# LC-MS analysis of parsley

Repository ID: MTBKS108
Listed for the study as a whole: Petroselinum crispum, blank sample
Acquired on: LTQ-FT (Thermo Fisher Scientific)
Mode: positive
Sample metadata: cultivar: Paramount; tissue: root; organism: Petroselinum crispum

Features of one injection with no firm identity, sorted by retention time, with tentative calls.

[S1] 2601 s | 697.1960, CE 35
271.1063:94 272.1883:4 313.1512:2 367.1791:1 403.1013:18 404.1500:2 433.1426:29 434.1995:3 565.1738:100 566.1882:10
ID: Ion formula probably C31H37O18+. A better scan would help confirm this.

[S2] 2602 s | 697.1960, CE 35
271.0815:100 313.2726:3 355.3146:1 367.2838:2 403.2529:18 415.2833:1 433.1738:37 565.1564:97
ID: Ion formula probably C31H37O18+. A better scan would help confirm this. Confidence 0.74.
Peak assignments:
- 271.0815 = C12H15O7+
- 565.1564 = C26H29O14+

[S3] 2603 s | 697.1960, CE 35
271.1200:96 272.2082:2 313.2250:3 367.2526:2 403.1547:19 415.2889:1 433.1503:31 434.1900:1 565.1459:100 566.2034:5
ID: Ion formula probably C31H37O18+. A better scan would help confirm this.
